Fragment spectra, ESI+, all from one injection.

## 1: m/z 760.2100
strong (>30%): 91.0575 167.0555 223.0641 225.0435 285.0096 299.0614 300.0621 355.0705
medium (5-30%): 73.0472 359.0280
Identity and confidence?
Reads as siloxane background ion. Estimated probability 0.95. Retention time: 7.1 min.

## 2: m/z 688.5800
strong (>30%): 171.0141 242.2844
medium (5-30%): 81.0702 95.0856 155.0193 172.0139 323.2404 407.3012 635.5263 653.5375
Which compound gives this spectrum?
By mass alone: 95.0856 C7H11+, 81.0702 C6H9+. Retention time: 7.1 min.

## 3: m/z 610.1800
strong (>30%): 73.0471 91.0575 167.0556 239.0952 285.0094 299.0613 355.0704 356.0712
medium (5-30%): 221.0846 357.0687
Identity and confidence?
Reads as siloxane background ion. Estimated probability 0.95. Retention time: 7.1 min.

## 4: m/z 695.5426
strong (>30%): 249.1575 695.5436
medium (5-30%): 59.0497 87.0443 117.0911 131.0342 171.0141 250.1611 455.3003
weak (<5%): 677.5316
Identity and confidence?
By mass alone: 87.0443 C4H7O2+, 59.0497 C3H7O+. Retention time: 7.0 min.

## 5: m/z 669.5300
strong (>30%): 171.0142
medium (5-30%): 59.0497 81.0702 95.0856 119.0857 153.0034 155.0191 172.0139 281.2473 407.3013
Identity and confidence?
By mass alone: 119.0857 C9H11+, 95.0856 C7H11+, 81.0702 C6H9+, 59.0497 C3H7O+. Retention time: 7.1 min.

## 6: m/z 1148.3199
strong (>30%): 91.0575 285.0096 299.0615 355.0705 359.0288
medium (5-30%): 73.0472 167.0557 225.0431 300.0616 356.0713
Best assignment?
Reads as siloxane background ion. Estimated probability 0.95. Retention time: 7.1 min.

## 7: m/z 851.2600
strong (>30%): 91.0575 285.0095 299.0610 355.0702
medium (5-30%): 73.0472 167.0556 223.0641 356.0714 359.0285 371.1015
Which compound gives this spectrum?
Reads as siloxane background ion. Estimated probability 0.95. Retention time: 7.1 min.

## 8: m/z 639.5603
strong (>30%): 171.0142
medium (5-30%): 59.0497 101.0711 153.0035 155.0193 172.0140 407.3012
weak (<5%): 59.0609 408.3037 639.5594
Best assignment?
By mass alone: 101.0711 C4H9N2O+, 59.0497 C3H7O+. Retention time: 7.1 min.

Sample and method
Mass spectrometer: Q Exactive
Study design: Data set from a Q Exactive LC-MS/MS study of a cyclic peptide natural product, 94NPD2, which is similar to veraguamides. The runs include the sample, related fraction, blanks and a standard mix; no comparison between biological conditions is designed.
Preparation in this study: Thermo Vanquish UHPLC coupled to Q Exactive, data-dependent acquisition, positive ionisation mode.
Method: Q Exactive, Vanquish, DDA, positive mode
Title: cyclic peptide 94NPD2 - positive mode
Accession: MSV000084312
